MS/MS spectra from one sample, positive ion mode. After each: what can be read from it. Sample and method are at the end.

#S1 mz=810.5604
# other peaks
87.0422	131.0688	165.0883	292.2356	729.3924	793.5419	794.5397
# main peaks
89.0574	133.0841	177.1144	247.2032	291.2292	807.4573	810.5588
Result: Best ion formula, uncertain: C41H80NO14+. This scan alone may not settle the call. tR 383 s.
Peaks: m/z 810.5588 C41H80NO14+ (precursor); m/z 291.2292 C19H31O2+; m/z 247.2032 C17H27O+; m/z 133.0841 C6H13O3+; m/z 131.0688 C6H11O3+; m/z 87.0422 C4H7O2+

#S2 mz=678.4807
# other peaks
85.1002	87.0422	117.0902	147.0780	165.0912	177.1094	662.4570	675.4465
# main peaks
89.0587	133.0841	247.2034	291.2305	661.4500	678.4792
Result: C35H68NO11+; most likely C35H64O11 as [M+NH4]+. No structure assigned. tR 384 s.
Candidates for C35H64O11 [M+NH4]+, with the chance of each: CCCCCCCCCc1ccc(OCCOCCOCCOCCOCCOCCOCCOCCOCCOCCO)cc1, p=27%; CCCCCCC(C)(C)c1ccc(OCCOCCOCCOCCOCCOCCOCCOCCOCCOCCO)cc1, p=16%; CC(C)CC(C)CC(C)c1ccc(OCCOCCOCCOCCOCCOCCOCCOCCOCCOCCO)cc1, p=4%; other, p=53%
Peaks: m/z 678.4792 C35H68NO11+ (precursor); m/z 661.4500 C35H65O11+ (NH3 lost); m/z 291.2305 C19H31O2+; m/z 247.2034 C17H27O+; m/z 165.0912 C10H13O2+; m/z 133.0841 C6H13O3+; m/z 117.0902 C6H13O2+; m/z 89.0587 C4H9O2+; m/z 87.0422 C4H7O2+; m/z 85.1002 C6H13+

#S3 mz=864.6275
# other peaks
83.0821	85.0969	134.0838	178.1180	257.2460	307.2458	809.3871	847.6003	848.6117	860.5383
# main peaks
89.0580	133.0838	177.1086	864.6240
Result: C42H90NO16+; most likely C42H86O16 as [M+NH4]+. No structure assigned. tR 390 s.
Candidates for C42H86O16 [M+NH4]+, with the chance of each: CCCCCCCCCCCCOCCOCCOCCOCCOCCOCCOCCOCCOCCOCCOCCOCCOCCOCCOCCO, p=30%; other, p=70%
Peaks: m/z 864.6240 C42H90NO16+ (precursor); m/z 847.6003 C42H87O16+ (NH3 lost); m/z 307.2458 C16H35O5+; m/z 257.2460 C16H33O2+; m/z 133.0838 C6H13O3+; m/z 89.0580 C4H9O2+

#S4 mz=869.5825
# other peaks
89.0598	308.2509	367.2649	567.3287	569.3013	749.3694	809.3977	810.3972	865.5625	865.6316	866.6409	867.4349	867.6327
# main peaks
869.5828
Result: Best ion formula, uncertain: C42H86NaO16+. This ion alone may not settle the call. tR 389 s.

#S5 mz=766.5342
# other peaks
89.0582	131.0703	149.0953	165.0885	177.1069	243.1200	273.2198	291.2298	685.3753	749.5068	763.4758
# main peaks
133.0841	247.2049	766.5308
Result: Tentatively CCCCCCCCCc1ccc(OCCOCCOCCOCCOCCOCCOCCOCCOCCOCCOCCOCCO)cc1 or a related isomer (C39H72O13, [M+NH4]+). tR 382 s.
Candidates for C39H72O13 [M+NH4]+, with the chance of each: CCCCCCCCCc1ccc(OCCOCCOCCOCCOCCOCCOCCOCCOCCOCCOCCOCCO)cc1, p=18%; other, p=82%
Peaks: m/z 766.5308 C39H76NO13+ (precursor); m/z 749.5068 C39H73O13+ (NH3 lost); m/z 291.2298 C19H31O2+; m/z 273.2198 C19H29O+; m/z 247.2049 C17H27O+; m/z 243.1200 C12H19O5+; m/z 165.0885 C10H13O2+; m/z 149.0953 C10H13O+; m/z 133.0841 C6H13O3+; m/z 131.0703 C6H11O3+; m/z 89.0582 C4H9O2+

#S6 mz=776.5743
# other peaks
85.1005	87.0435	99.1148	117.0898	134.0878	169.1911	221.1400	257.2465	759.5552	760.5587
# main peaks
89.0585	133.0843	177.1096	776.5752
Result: Tentatively CCCCCCCCCCCCOCCOCCOCCOCCOCCOCCOCCOCCOCCOCCOCCOCCOCCO or a related isomer (C38H78O14, [M+NH4]+). Likely class: Organooxygen compounds. tR 391 s.
Candidates for C38H78O14 [M+NH4]+, with the chance of each: CCCCCCCCCCCCOCCOCCOCCOCCOCCOCCOCCOCCOCCOCCOCCOCCOCCO, p=37%; other, p=63%
Peaks: m/z 776.5752 C38H82NO14+ (precursor); m/z 257.2465 C16H33O2+; m/z 177.1096 C8H17O4+; m/z 133.0843 C6H13O3+; m/z 117.0898 C6H13O2+; m/z 99.1148 C7H15+; m/z 89.0585 C4H9O2+; m/z 87.0435 C4H7O2+; m/z 85.1005 C6H13+

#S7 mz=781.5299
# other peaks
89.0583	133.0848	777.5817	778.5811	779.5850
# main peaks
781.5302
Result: Best ion formula, uncertain: C38H78NaO14+. This ion alone may not settle the call. tR 391 s.

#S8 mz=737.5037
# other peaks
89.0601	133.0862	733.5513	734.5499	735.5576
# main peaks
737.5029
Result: Best ion formula, uncertain: C36H74NaO13+. This ion alone may not settle the call. tR 393 s.

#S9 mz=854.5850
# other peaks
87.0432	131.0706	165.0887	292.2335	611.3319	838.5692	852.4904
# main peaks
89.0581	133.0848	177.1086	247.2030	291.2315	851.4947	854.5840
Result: [M+NH4]+ of C43H80O15, probably CCCCCCCCCc1ccc(OCCOCCOCCOCCOCCOCCOCCOCCOCCOCCOCCOCCOCCOCCO)cc1. tR 382 s.
Candidates for C43H80O15 [M+NH4]+, with the chance of each: CCCCCCCCCc1ccc(OCCOCCOCCOCCOCCOCCOCCOCCOCCOCCOCCOCCOCCOCCO)cc1, p=71%; other, p=29%
Peaks: m/z 854.5840 C43H84NO15+ (precursor); m/z 291.2315 C19H31O2+ (piece *CCOCCOc1ccc(CCCCCCCCC)cc1); m/z 247.2030 C17H27O+ (piece *CCOc1ccc(CCCCCCCCC)cc1); m/z 165.0887 C10H13O2+; m/z 133.0848 C6H13O3+ (piece *CCOCCOCCO); m/z 131.0706 C6H11O3+; m/z 89.0581 C4H9O2+ (piece *CCOCCO); m/z 87.0432 C4H7O2+

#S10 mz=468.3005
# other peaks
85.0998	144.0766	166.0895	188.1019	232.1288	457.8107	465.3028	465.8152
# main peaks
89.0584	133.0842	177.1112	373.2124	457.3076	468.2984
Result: Small ions: 89.0584 C4H9O2+, 85.0998 C6H13+. Often a marker: 89.0584 (polyethylene glycol unit); isomers are possible. tR 389 s.

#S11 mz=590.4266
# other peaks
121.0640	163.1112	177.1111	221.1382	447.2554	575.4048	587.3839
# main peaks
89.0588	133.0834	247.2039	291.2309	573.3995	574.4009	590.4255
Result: Tentatively CCCCCCCCCc1ccc(OCCOCCOCCOCCOCCOCCOCCOCCO)cc1 or a related isomer (C31H56O9, [M+NH4]+). tR 385 s.
Candidates for C31H56O9 [M+NH4]+, with the chance of each: CCCCCCC(C)(C)c1ccc(OCCOCCOCCOCCOCCOCCOCCOCCO)cc1, p=19%; CCCCCCCCCc1ccc(OCCOCCOCCOCCOCCOCCOCCOCCO)cc1, p=18%; other, p=63%
Peaks: m/z 590.4255 C31H60NO9+ (precursor); m/z 573.3995 C31H57O9+ (NH3 lost); m/z 447.2554 C22H39O9+; m/z 291.2309 C19H31O2+; m/z 247.2039 C17H27O+; m/z 163.1112 C11H15O+; m/z 121.0640 C8H9O+

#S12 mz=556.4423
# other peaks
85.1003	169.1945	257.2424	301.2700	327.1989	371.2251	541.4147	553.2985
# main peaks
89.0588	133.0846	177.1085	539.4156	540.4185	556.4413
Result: Tentatively Octaethylene glycol monododecyl ether, CCCCCCCCCCCCOCCOCCOCCOCCOCCOCCOCCOCCO or a related isomer (C28H58O9, [M+NH4]+). Likely class: Organooxygen compounds. tR 397 s.
Candidates for C28H58O9 [M+NH4]+, with the chance of each: Octaethylene glycol monododecyl ether, CCCCCCCCCCCCOCCOCCOCCOCCOCCOCCOCCOCCO, p=63%; other, p=37%
Peaks: m/z 556.4413 C28H62NO9+ (precursor); m/z 539.4156 C28H59O9+ (NH3 lost); m/z 371.2251 C16H35O9+; m/z 327.1989 C14H31O8+; m/z 301.2700 C18H37O3+; m/z 169.1945 C12H25+; m/z 133.0846 C6H13O3+; m/z 89.0588 C4H9O2+; m/z 85.1003 C6H13+

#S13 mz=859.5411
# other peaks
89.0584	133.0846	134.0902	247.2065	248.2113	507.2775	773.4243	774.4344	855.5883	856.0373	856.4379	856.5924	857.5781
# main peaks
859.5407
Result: Best ion formula, uncertain: C43H80NaO15+. tR 381 s.

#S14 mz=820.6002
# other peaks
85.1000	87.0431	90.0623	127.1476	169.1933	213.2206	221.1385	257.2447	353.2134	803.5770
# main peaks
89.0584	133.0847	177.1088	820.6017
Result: C40H86NO15+; most likely C40H82O15 as [M+NH4]+. No structure assigned. tR 390 s.
Candidates for C40H82O15 [M+NH4]+, with the chance of each: CCCCCCCCCCCCOCCOCCOCCOCCOCCOCCOCCOCCOCCOCCOCCOCCOCCOCCO, p=44%; other, p=56%
Peaks: m/z 820.6017 C40H86NO15+ (precursor); m/z 353.2134 C16H33O8+; m/z 257.2447 C16H33O2+; m/z 221.1385 C10H21O5+; m/z 213.2206 C14H29O+; m/z 169.1933 C12H25+; m/z 133.0847 C6H13O3+; m/z 127.1476 C9H19+; m/z 89.0584 C4H9O2+; m/z 87.0431 C4H7O2+; m/z 85.1000 C6H13+

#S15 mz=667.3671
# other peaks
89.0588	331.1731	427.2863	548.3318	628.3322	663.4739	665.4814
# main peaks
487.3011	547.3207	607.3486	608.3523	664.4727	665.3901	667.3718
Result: Neutral losses: C2H4O2 to 607.3486, C6H12O6 to 487.3011. Small ions: 89.0588 C4H9O2+. Often a marker: 89.0588 (polyethylene glycol unit); isomers are possible. tR 401 s.

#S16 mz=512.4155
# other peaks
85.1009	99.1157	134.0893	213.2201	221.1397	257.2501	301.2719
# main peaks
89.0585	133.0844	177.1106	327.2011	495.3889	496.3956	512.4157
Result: Tentatively Dodecylheptaglycol, CCCCCCCCCCCCOCCOCCOCCOCCOCCOCCOCCO or a related isomer (C26H54O8, [M+NH4]+). Likely class: Organooxygen compounds. tR 397 s.
Candidates for C26H54O8 [M+NH4]+, with the chance of each: Dodecylheptaglycol, CCCCCCCCCCCCOCCOCCOCCOCCOCCOCCOCCO, p=69%; other, p=31%
Peaks: m/z 512.4157 C26H58NO8+ (precursor); m/z 495.3889 C26H55O8+ (NH3 lost); m/z 327.2011 C14H31O8+; m/z 213.2201 C14H29O+; m/z 177.1106 C8H17O4+; m/z 133.0844 C6H13O3+; m/z 99.1157 C7H15+; m/z 89.0585 C4H9O2+; m/z 85.1009 C6H13+

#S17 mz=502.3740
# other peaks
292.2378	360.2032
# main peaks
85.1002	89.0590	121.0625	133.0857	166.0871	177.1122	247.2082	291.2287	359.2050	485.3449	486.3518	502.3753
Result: Best ion formula, uncertain: C27H52NO7+. tR 388 s.
Candidates for C27H48O7 [M+NH4]+, with the chance of each: CCCCCCCCCc1ccc(OCCOCCOCCOCCOCCOCCO)cc1, p=38%; CCCCCCCCCc1ccccc1OCCOCCOCCOCCOCCOCCO, p=5%; other, p=57%
Peaks: m/z 502.3753 C27H52NO7+ (precursor); m/z 485.3449 C27H49O7+ (NH3 lost); m/z 360.2032 C17H30NO7+; m/z 359.2050 C18H31O7+; m/z 85.1002 C6H13+

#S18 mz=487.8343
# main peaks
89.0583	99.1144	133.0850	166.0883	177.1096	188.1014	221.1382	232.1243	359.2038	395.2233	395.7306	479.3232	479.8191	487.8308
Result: Small ions: 89.0583 C4H9O2+. Often a marker: 89.0583 (polyethylene glycol unit); isomers are possible. tR 389 s.

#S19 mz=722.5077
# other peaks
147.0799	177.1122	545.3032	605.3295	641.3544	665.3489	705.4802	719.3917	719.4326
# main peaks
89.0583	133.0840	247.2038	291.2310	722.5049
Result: [M+NH4]+ of C37H68O12; best candidate, uncertain: CCCCCCCCCc1ccc(OCCOCCOCCOCCOCCOCCOCCOCCOCCOCCOCCO)cc1. tR 383 s.
Candidates for C37H68O12 [M+NH4]+, with the chance of each: CCCCCCCCCc1ccc(OCCOCCOCCOCCOCCOCCOCCOCCOCCOCCOCCO)cc1, p=66%; other, p=34%
Peaks: m/z 722.5049 C37H72NO12+ (precursor); m/z 705.4802 C37H69O12+ (NH3 lost); m/z 291.2310 C19H31O2+; m/z 247.2038 C17H27O+; m/z 177.1122 C8H17O4+; m/z 147.0799 C10H11O+; m/z 133.0840 C6H13O3+; m/z 89.0583 C4H9O2+

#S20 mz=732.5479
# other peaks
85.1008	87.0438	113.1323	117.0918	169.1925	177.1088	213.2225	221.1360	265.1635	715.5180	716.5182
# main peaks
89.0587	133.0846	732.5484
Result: Tentatively CCCCCCCCCCCCOCCOCCOCCOCCOCCOCCOCCOCCOCCOCCOCCOCCO or a related isomer (C36H74O13, [M+NH4]+). tR 392 s.
Candidates for C36H74O13 [M+NH4]+, with the chance of each: CCCCCCCCCCCCOCCOCCOCCOCCOCCOCCOCCOCCOCCOCCOCCOCCO, p=51%; other, p=49%
Peaks: m/z 732.5484 C36H78NO13+ (precursor); m/z 716.5182 C35H74NO13+ (CH4 lost); m/z 715.5180 C36H75O13+ (NH3 lost); m/z 265.1635 C12H25O6+; m/z 221.1360 C10H21O5+; m/z 169.1925 C12H25+; m/z 133.0846 C6H13O3+; m/z 117.0918 C6H13O2+; m/z 113.1323 C8H17+; m/z 89.0587 C4H9O2+; m/z 87.0438 C4H7O2+; m/z 85.1008 C6H13+

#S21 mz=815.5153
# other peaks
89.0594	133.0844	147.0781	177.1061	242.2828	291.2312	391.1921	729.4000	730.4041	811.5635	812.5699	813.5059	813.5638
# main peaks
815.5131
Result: Best ion formula, uncertain: C41H76NaO14+. This ion alone may not settle the call. tR 382 s.

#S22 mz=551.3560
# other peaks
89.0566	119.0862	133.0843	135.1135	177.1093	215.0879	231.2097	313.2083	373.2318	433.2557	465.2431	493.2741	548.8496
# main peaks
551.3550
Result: Best ion formula, uncertain: C31H51O8+. This scan alone may not settle the call. tR 385 s.
Peaks: m/z 551.3550 C31H51O8+ (precursor); m/z 493.2741 C27H41O8+ (C4H10 lost); m/z 465.2431 C25H37O8+ (C6H14 lost); m/z 433.2557 C25H37O6+; m/z 373.2318 C23H33O4+; m/z 231.2097 C17H27+; m/z 119.0862 C9H11+

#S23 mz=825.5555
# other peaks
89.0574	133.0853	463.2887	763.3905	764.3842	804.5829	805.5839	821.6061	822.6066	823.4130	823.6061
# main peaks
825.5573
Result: Best ion formula, uncertain: C40H82NaO15+. This ion alone may not settle the call. tR 390 s.

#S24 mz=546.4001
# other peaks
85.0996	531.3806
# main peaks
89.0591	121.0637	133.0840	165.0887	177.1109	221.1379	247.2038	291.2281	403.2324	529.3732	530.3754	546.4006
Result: Tentatively CCCCCCCCCc1ccc(OCCOCCOCCOCCOCCOCCOCCO)cc1 or a related isomer (C29H52O8, [M+NH4]+). tR 387 s.
Candidates for C29H52O8 [M+NH4]+, with the chance of each: CCCCCCC(C)(C)c1ccc(OCCOCCOCCOCCOCCOCCOCCO)cc1, p=21%; CCCCCCCCCc1ccc(OCCOCCOCCOCCOCCOCCOCCO)cc1, p=12%; other, p=67%
Peaks: m/z 546.4006 C29H56NO8+ (precursor); m/z 529.3732 C29H53O8+ (NH3 lost); m/z 403.2324 C20H35O8+; m/z 291.2281 C19H31O2+; m/z 247.2038 C17H27O+; m/z 165.0887 C10H13O2+; m/z 121.0637 C8H9O+; m/z 85.0996 C6H13+

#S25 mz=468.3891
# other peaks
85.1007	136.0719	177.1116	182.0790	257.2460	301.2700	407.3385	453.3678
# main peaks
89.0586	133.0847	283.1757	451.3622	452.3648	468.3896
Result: Tentatively Hexaethylene glycol monododecyl ether, CCCCCCCCCCCCOCCOCCOCCOCCOCCOCCO or a related isomer (C24H50O7, [M+NH4]+). Likely class: Organooxygen compounds. tR 398 s.
Candidates for C24H50O7 [M+NH4]+, with the chance of each: Hexaethylene glycol monododecyl ether, CCCCCCCCCCCCOCCOCCOCCOCCOCCOCCO, p=69%; other, p=31%
Peaks: m/z 468.3896 C24H54NO7+ (precursor); m/z 451.3622 C24H51O7+ (NH3 lost); m/z 283.1757 C12H27O7+; m/z 257.2460 C16H33O2+; m/z 85.1007 C6H13+

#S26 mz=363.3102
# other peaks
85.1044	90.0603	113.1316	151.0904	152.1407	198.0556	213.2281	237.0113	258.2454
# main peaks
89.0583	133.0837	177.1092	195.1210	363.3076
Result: C20H43O5+; most likely C20H42O5 as [M+H]+. No structure assigned. Likely class: Organooxygen compounds. This scan alone may not settle the call. tR 400 s.
Candidates for C20H42O5 [M+H]+, with the chance of each: 3,6,9,12-Tetraoxatetracosan-1-ol, CCCCCCCCCCCCOCCOCCOCCOCCO, p=30%; 2-[2-[2-(2-dodecan-2-yloxyethoxy)ethoxy]ethoxy]ethanol, CCCCCCCCCCC(C)OCCOCCOCCOCCO, p=7%; other, p=63%
Peaks: m/z 363.3076 C20H43O5+ (precursor); m/z 195.1210 C8H19O5+; m/z 113.1316 C8H17+

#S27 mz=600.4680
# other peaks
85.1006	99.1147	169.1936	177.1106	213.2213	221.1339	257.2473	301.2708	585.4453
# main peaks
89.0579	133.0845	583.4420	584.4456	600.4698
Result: Tentatively Polidocanol, CCCCCCCCCCCCOCCOCCOCCOCCOCCOCCOCCOCCOCCO or a related isomer (C30H62O10, [M+NH4]+). Likely class: Organooxygen compounds. tR 395 s.
Candidates for C30H62O10 [M+NH4]+, with the chance of each: Polidocanol, CCCCCCCCCCCCOCCOCCOCCOCCOCCOCCOCCOCCOCCO, p=56%; other, p=44%
Peaks: m/z 600.4698 C30H66NO10+ (precursor); m/z 583.4420 C30H63O10+ (NH3 lost); m/z 301.2708 C18H37O3+; m/z 257.2473 C16H33O2+; m/z 213.2213 C14H29O+; m/z 177.1106 C8H17O4+; m/z 169.1936 C12H25+; m/z 133.0845 C6H13O3+; m/z 89.0579 C4H9O2+; m/z 85.1006 C6H13+

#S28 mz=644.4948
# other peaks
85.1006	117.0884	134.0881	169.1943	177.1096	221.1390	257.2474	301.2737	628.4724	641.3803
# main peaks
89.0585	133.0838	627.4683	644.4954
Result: Tentatively CCCCCCCCCCCCOCCOCCOCCOCCOCCOCCOCCOCCOCCOCCO or a related isomer (C32H66O11, [M+NH4]+). Likely class: Organooxygen compounds. tR 394 s.
Candidates for C32H66O11 [M+NH4]+, with the chance of each: CCCCCCCCCCCCOCCOCCOCCOCCOCCOCCOCCOCCOCCOCCO, p=51%; other, p=49%
Peaks: m/z 644.4954 C32H70NO11+ (precursor); m/z 627.4683 C32H67O11+ (NH3 lost); m/z 301.2737 C18H37O3+; m/z 257.2474 C16H33O2+; m/z 177.1096 C8H17O4+; m/z 169.1943 C12H25+; m/z 133.0838 C6H13O3+; m/z 89.0585 C4H9O2+; m/z 85.1006 C6H13+

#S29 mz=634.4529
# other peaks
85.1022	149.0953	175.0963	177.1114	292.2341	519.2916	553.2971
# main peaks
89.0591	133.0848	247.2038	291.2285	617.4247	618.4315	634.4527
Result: [M+NH4]+ of C33H60O10; best candidate, uncertain: Nonoxynol-9, CCCCCCCCCc1ccc(OCCOCCOCCOCCOCCOCCOCCOCCOCCO)cc1. tR 385 s.
Candidates for C33H60O10 [M+NH4]+, with the chance of each: Nonoxynol-9, CCCCCCCCCc1ccc(OCCOCCOCCOCCOCCOCCOCCOCCOCCO)cc1, p=51%; CCC(C)CCC(CC)c1ccc(OCCOCCOCCOCCOCCOCCOCCOCCOCCO)cc1, p=7%; CCC(C)CC(C)(CC)c1ccc(OCCOCCOCCOCCOCCOCCOCCOCCOCCO)cc1, p=6%; CCCCCCC(C)(C)c1ccc(OCCOCCOCCOCCOCCOCCOCCOCCOCCO)cc1, p=5%; other, p=31%
Peaks: m/z 634.4527 C33H64NO10+ (precursor); m/z 617.4247 C33H61O10+ (NH3 lost); m/z 291.2285 C19H31O2+; m/z 247.2038 C17H27O+; m/z 177.1114 C8H17O4+; m/z 175.0963 C8H15O4+; m/z 149.0953 C10H13O+; m/z 133.0848 C6H13O3+; m/z 89.0591 C4H9O2+; m/z 85.1022 C6H13+

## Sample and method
Organism: Homo sapiens
Mass spectrometer: maXis impact HD
Sample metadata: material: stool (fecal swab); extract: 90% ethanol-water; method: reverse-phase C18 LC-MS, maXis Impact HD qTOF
Study: American Gut Phase 1 - Metabolomics
MassIVE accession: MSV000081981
